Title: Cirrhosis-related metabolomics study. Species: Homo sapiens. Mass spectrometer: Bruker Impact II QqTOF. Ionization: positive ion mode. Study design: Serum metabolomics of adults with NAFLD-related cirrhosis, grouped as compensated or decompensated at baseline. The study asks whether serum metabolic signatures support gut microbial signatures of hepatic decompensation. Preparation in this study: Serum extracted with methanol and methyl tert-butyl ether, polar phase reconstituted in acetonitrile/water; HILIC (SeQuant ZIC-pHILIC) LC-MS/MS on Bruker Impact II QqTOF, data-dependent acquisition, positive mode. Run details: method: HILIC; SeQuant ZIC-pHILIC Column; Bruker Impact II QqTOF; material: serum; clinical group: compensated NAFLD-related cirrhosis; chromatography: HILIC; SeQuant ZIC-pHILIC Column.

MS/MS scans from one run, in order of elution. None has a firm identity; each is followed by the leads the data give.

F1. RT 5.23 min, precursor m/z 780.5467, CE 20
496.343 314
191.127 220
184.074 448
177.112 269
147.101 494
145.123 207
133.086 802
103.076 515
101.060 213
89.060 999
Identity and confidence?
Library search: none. No formula scored well. Small ions: 89.060 C4H9O2+. Possible markers: 89.060 (polyethylene glycol unit). The spectrum may be mixed.

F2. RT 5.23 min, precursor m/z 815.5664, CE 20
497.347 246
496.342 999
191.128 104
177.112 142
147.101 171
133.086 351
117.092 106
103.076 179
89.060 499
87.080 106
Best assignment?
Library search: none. No formula scored well. Small ions: 89.060 C4H9O2+. Possible markers: 89.060 (polyethylene glycol unit). The spectrum may be mixed.

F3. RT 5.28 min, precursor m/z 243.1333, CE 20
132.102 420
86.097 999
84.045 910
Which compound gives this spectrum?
Likely formula C11H18N2O4 ([M+H]+, ion C11H19N2O4+). Likely class: Carboxylic acids and derivatives.
Ranked candidates for C11H18N2O4 [M+H]+: Pyroglutamylleucine, CC(C)CC(NC(=O)C1CCC(=O)N1)C(=O)O (0.26) | other (0.74)
Peaks: m/z 132.102 C6H14NO2+ | m/z 86.097 C5H12N+ | m/z 84.045 C4H6NO+

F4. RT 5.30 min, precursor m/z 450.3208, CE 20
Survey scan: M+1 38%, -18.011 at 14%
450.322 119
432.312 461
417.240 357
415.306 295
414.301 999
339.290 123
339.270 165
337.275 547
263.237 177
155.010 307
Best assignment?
Likely Glycoursodeoxycholic acid, CC(CCC(=O)NCC(=O)O)C1CCC2C3C(O)CC4CC(O)CCC4(C)C3CCC12C or a close isomer (C26H43NO5, [M+H]+). Likely class: Steroids and steroid derivatives.
Ranked candidates for C26H43NO5 [M+H]+: glycodeoxycholic acid, CC(CCC(=O)NCC(=O)O)C1CCC2C3CCC4CC(O)CCC4(C)C3CC(O)C12C (0.13) | Glycohyodeoxycholic acid, CC(CCC(=O)NCC(=O)O)C1CCC2C3CC(O)C4CC(O)CCC4(C)C3CCC12C (0.07) | Glycoursodeoxycholic acid, CC(CCC(=O)NCC(=O)O)C1CCC2C3C(O)CC4CC(O)CCC4(C)C3CCC12C (0.04) | other (0.76)
Peaks: m/z 450.322 precursor | m/z 432.312 C26H42NO4+ (H2O lost) | m/z 414.301 C26H40NO3+ (2 H2O lost) | m/z 339.290 C21H39O3+ | m/z 339.270 C24H35O+ | m/z 337.275 C21H37O3+ | m/z 263.237 C18H31O+

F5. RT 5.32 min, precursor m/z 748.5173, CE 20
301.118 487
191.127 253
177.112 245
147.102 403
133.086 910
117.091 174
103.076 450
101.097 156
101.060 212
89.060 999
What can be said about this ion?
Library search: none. Tentative formulas, best first: C39H75NO10P+, score 0.13. Small ions: 89.060 C4H9O2+. Possible markers: 89.060 (polyethylene glycol unit). The spectrum may be mixed.

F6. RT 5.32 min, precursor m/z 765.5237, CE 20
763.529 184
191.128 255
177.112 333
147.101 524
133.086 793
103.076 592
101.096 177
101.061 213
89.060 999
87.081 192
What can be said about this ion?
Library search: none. No formula scored well. Small ions: 89.060 C4H9O2+. Possible markers: 89.060 (polyethylene glycol unit). The spectrum may be mixed.

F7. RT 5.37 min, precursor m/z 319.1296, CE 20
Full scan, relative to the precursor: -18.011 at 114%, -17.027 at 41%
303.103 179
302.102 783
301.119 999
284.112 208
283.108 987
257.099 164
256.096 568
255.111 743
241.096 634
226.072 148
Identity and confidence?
Likely formula C16H18N2O5 ([M+H]+, ion C16H19N2O5+).
Ranked candidates for C16H18N2O5 [M+H]+: C=CC1=C(C)C(=O)NC1=CC1(O)NC(=O)C(CCC(=O)O)=C1C (0.16) | C=CC1=C(C)C(=O)NC1(O)C=C1NC(=O)C(CCC(=O)O)=C1C (0.15) | C=CC1=C(C)C(O)(C=C2NC(=O)C(CCC(=O)O)=C2C)NC1=O (0.12) | C=CC1=C(C)C(=CC2(O)NC(=O)C(CCC(=O)O)=C2C)NC1=O (0.12) | other (0.45)
Peaks: m/z 302.102 C16H16NO5+ (NH3 lost) | m/z 301.119 C16H17N2O4+ (H2O lost) | m/z 283.108 C16H15N2O3+ (2 H2O lost) | m/z 256.096 C15H14NO3+ (CH5NO2 lost) | m/z 255.111 C15H15N2O2+ (CH2O2 + H2O lost) | m/z 241.096 C14H13N2O2+ (C2H6O3 lost) | m/z 226.072 C10H12NO5+ (C6H7N lost)

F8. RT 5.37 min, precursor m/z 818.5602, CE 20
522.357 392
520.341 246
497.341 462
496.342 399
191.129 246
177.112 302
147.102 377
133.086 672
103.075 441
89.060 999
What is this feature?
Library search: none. No formula scored well. Small ions: 89.060 C4H9O2+. Possible markers: 89.060 (polyethylene glycol unit). The spectrum may be mixed.

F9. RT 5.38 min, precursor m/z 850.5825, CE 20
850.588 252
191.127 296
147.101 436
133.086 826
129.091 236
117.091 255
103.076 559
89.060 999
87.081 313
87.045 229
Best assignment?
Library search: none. No formula scored well. Small ions: 89.060 C4H9O2+, 87.045 C4H7O2+. Possible markers: 89.060 (polyethylene glycol unit). The spectrum may be mixed.

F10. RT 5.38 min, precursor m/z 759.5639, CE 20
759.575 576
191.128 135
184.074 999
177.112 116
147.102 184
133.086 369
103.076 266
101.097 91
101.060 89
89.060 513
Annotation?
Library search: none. No formula scored well. Small ions: 89.060 C4H9O2+. Possible markers: 89.060 (polyethylene glycol unit). The spectrum may be mixed.

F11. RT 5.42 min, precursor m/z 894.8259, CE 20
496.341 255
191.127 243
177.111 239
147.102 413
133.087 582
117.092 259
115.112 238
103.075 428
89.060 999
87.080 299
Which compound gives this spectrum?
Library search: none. No formula scored well. Small ions: 89.060 C4H9O2+. Possible markers: 89.060 (polyethylene glycol unit). The spectrum may be mixed.

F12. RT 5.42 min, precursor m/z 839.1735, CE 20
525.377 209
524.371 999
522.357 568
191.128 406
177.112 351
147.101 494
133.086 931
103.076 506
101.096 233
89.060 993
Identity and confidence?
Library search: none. No formula scored well. Small ions: 89.060 C4H9O2+. Possible markers: 89.060 (polyethylene glycol unit). The spectrum may be mixed.

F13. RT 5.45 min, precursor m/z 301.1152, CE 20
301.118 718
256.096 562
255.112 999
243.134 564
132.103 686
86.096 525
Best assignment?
Ion formula probably C16H17N2O4+. A better scan would help confirm this.

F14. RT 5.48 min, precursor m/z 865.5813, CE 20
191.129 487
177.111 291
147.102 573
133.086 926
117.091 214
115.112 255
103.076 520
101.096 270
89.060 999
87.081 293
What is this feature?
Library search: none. No formula scored well. Small ions: 89.060 C4H9O2+. Possible markers: 89.060 (polyethylene glycol unit). The spectrum may be mixed.

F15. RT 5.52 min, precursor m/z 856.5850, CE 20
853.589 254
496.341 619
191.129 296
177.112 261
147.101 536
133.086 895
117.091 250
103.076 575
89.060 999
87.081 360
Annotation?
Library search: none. No formula scored well. Small ions: 89.060 C4H9O2+. Possible markers: 89.060 (polyethylene glycol unit). The spectrum may be mixed.
